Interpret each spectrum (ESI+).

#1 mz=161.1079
70.0654 36 [C4H8N+ loss of C6H5N] / 87.0316 82 / 98.0605 28 / 115.1315 18 /
116.0709 67 / 133.0767 21 [C8H9N2+ loss of C2H4] / 134.0968 175 [C9H12N+ loss of HCN] / 144.0812 92 [C10H10N+ loss of NH3] /
153.9068 16 / 161.1078 999 [C10H13N2+ precursor]
-> C10H13N2+; most likely C10H12N2 as [M+H]+. No structure assigned. CE 20.
Ranked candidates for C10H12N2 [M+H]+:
Anatabine, C1=CCC(c2cccnc2)NC1: 18%
Tryptamine, NCCc1c[nH]c2ccccc12: 8%
3,12-diazatricyclo[7.2.1.02,7]dodeca-2(7),3,5-triene, c1cnc2c(c1)CC1CCC2N1: 6%
4-methyl-4,5-dihydro-1H-1,3-benzodiazepine, CC1Cc2ccccc2NC=N1: 4%
something else: 64%

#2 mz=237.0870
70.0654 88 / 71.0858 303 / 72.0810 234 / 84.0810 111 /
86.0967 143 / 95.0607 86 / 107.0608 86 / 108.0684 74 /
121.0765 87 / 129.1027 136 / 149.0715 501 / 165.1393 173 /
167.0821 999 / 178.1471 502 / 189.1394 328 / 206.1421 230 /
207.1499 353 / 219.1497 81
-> Best ion formula, uncertain: C11H13N2O4+. A better scan would help confirm this. CE 30.

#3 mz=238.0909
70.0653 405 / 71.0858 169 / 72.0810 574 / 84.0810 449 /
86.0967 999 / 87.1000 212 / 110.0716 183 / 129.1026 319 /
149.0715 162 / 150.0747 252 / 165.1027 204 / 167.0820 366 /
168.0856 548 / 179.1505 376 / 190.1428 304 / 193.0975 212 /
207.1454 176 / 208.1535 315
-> Low-mass fragments fit 110.0716 C5H8N3+, 86.0967 C5H12N+, 84.0810 C5H10N+, 72.0810 C4H10N+, 71.0858 C5H11+, 70.0653 C4H8N+. Often a marker: 110.0716 (histidine immonium), 86.0967 (leucine or isoleucine immonium), 84.0810 (lysine or pipecolate immonium); isomers are possible. CE 30.

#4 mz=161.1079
44.0496 11 [C2H6N+] / 61.0620 9 / 87.0317 35 / 116.0709 39 /
133.0764 13 [C8H9N2+ loss of C2H4] / 134.0969 60 [C9H12N+ loss of HCN] / 144.0811 52 [C10H10N+ loss of NH3] / 153.8430 10 /
153.9336 10 / 161.1078 999 [C10H13N2+ precursor]
-> C10H13N2+; most likely C10H12N2 as [M+H]+. No structure assigned. CE 20.
Ranked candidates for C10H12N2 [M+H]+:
Anatabine, C1=CCC(c2cccnc2)NC1: 18%
Tryptamine, NCCc1c[nH]c2ccccc12: 8%
3,12-diazatricyclo[7.2.1.02,7]dodeca-2(7),3,5-triene, c1cnc2c(c1)CC1CCC2N1: 6%
4-methyl-4,5-dihydro-1H-1,3-benzodiazepine, CC1Cc2ccccc2NC=N1: 4%
something else: 64%

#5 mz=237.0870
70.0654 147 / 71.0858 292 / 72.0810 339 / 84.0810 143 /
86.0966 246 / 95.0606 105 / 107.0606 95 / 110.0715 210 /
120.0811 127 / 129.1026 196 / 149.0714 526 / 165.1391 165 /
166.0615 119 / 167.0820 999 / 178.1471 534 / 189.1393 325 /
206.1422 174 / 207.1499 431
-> Best ion formula, uncertain: C11H13N2O4+. A better scan would help confirm this. CE 30.

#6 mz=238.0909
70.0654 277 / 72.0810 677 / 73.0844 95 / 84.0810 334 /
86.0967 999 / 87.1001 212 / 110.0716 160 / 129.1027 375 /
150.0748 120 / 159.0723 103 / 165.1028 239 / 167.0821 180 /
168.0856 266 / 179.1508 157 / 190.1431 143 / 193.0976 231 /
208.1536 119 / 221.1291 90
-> Low-mass fragments fit 110.0716 C5H8N3+, 86.0967 C5H12N+, 84.0810 C5H10N+, 72.0810 C4H10N+, 70.0654 C4H8N+. Often a marker: 110.0716 (histidine immonium), 86.0967 (leucine or isoleucine immonium), 84.0810 (lysine or pipecolate immonium); isomers are possible. CE 30.

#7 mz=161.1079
45.9172 7 / 49.9069 6 / 70.0654 11 [C4H8N+ loss of C6H5N] / 81.0451 14 [C4H5N2+ loss of C6H8] /
87.0318 22 / 116.0710 19 / 124.0766 7 / 134.0969 29 [C9H12N+ loss of HCN] /
144.0812 37 [C10H10N+ loss of NH3] / 161.1079 999 [C10H13N2+ precursor]
-> C10H13N2+; most likely C10H12N2 as [M+H]+. No structure assigned. CE 20.
Ranked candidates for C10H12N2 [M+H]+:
3-isocyano-2,4,6-trimethylaniline, [C-]#[N+]c1c(C)cc(C)c(N)c1C: 11%
2-methyl-4,5,6,7-tetrahydro-1H-indole-4-carbonitrile, Cc1cc2c([nH]1)CCCC2C#N: 6%
(4-methyl-2,3-dihydroindol-1-yl)methanimine, Cc1cccc2c1CCN2C=N: 4%
something else: 79%

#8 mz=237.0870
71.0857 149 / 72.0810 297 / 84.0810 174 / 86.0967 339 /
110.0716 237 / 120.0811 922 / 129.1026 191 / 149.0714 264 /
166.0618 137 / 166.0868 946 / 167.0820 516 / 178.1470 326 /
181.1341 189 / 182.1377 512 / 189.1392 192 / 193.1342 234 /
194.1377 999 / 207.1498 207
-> Best ion formula, uncertain: C11H13N2O4+. CE 30.

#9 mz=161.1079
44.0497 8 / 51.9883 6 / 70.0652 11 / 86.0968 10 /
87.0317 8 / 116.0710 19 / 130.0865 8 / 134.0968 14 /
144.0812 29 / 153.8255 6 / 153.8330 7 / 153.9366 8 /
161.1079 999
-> Best ion formula, uncertain: C10H13N2+. A better scan would help confirm this. CE 20.

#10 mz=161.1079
44.0495 6 [C2H6N+] / 45.9611 6 / 72.0811 8 [C4H10N+ loss of C6H3N] / 84.0812 6 [C5H10N+ loss of C5H3N] /
87.0316 15 / 92.8975 7 / 94.0290 15 / 110.0717 7 /
111.9481 6 / 116.0710 24 / 133.0765 12 [C8H9N2+ loss of C2H4] / 134.0969 18 [C9H12N+ loss of HCN] /
144.0813 31 [C10H10N+ loss of NH3] / 161.1078 999 [C10H13N2+ precursor]
-> C10H13N2+; most likely C10H12N2 as [M+H]+. No structure assigned. CE 20.
Ranked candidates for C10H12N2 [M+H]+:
Tryptamine, NCCc1c[nH]c2ccccc12: 17%
Anatabine, C1=CCC(c2cccnc2)NC1: 8%
2-(5H-cyclopenta[b]pyridin-7-yl)ethanamine, NCCC1=CCc2cccnc21: 7%
6,12-diazatricyclo[7.2.1.02,7]dodeca-2(7),3,5-triene, c1cnc2c(c1)C1CCC(C2)N1: 6%
4,12-diazatricyclo[7.2.1.02,7]dodeca-2(7),3,5-triene, c1cc2c(cn1)C1CCC(C2)N1: 4%
something else: 58%

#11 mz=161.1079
51.0588 6 / 70.0654 12 [C4H8N+ loss of C6H5N] / 84.0811 15 [C5H10N+ loss of C5H3N] / 116.0708 30 /
134.0968 12 [C9H12N+ loss of HCN] / 144.0813 28 [C10H10N+ loss of NH3] / 153.9370 6 / 157.9194 6 /
161.1078 999 [C10H13N2+ precursor]
-> C10H13N2+; most likely C10H12N2 as [M+H]+. No structure assigned. CE 20.
Ranked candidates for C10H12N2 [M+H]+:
Anatabine, C1=CCC(c2cccnc2)NC1: 17%
Tryptamine, NCCc1c[nH]c2ccccc12: 11%
6,12-diazatricyclo[7.2.1.02,7]dodeca-2(7),3,5-triene, c1cnc2c(c1)C1CCC(C2)N1: 4%
something else: 68%

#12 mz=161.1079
40.0628 6 / 44.0496 14 [C2H6N+] / 69.9365 8 / 70.0652 11 [C4H8N+ loss of C6H5N] /
84.0810 9 [C5H10N+ loss of C5H3N] / 87.0318 10 / 112.8535 7 / 116.0708 25 /
121.1231 8 / 130.0870 7 / 133.0763 11 [C8H9N2+ loss of C2H4] / 134.0967 8 [C9H12N+ loss of HCN] /
144.0813 43 [C10H10N+ loss of NH3] / 153.8109 7 / 161.1078 999 [C10H13N2+ precursor]
-> C10H13N2+; most likely C10H12N2 as [M+H]+. No structure assigned. A better scan would help confirm this. CE 20.
Ranked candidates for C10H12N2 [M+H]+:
Anatabine, C1=CCC(c2cccnc2)NC1: 15%
Tryptamine, NCCc1c[nH]c2ccccc12: 7%
3,12-diazatricyclo[7.2.1.02,7]dodeca-2(7),3,5-triene, c1cnc2c(c1)CC1CCC2N1: 5%
4-methyl-4,5-dihydro-1H-1,3-benzodiazepine, CC1Cc2ccccc2NC=N1: 3%
something else: 70%

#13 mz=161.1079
44.0496 12 [C2H6N+] / 70.0655 11 [C4H8N+ loss of C6H5N] / 116.0709 20 / 117.9418 7 /
133.0764 9 [C8H9N2+ loss of C2H4] / 134.0965 11 [C9H12N+ loss of HCN] / 144.0813 29 [C10H10N+ loss of NH3] / 154.9078 7 /
161.1078 999 [C10H13N2+ precursor]
-> C10H13N2+; most likely C10H12N2 as [M+H]+. No structure assigned. CE 20.
Ranked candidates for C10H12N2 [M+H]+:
6,12-diazatricyclo[7.2.1.02,7]dodeca-2(7),3,5-triene, c1cnc2c(c1)C1CCC(C2)N1: 10%
Anatabine, C1=CCC(c2cccnc2)NC1: 5%
something else: 85%

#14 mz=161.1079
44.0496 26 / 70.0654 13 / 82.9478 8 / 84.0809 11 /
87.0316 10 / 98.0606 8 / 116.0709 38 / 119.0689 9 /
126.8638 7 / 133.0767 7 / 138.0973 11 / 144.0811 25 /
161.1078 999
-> C10H13N2+; most likely C10H12N2 as [M+H]+. No structure assigned. CE 20.

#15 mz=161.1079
44.0496 22 [C2H6N+] / 47.0523 9 / 70.0655 16 [C4H8N+ loss of C6H5N] / 72.0810 19 [C4H10N+ loss of C6H3N] /
74.0603 9 / 84.0809 11 [C5H10N+ loss of C5H3N] / 98.0601 9 / 116.0711 27 /
133.0767 12 [C8H9N2+ loss of C2H4] / 144.0811 35 [C10H10N+ loss of NH3] / 153.8427 9 / 153.8637 10 /
161.1078 999 [C10H13N2+ precursor]
-> C10H13N2+; most likely C10H12N2 as [M+H]+. No structure assigned. CE 20.
Ranked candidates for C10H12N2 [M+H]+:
Tryptamine, NCCc1c[nH]c2ccccc12: 18%
Anatabine, C1=CCC(c2cccnc2)NC1: 5%
something else: 77%

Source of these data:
Organism or sample type: Bacteroides uniformis
Instrument: Thermo Orbitrap Exploris 480
Sample metadata: material: culture supernatant; medium: tryptic soy broth; strain: strain A3; condition: MECFS; sample source: Human gut bacteria
Title: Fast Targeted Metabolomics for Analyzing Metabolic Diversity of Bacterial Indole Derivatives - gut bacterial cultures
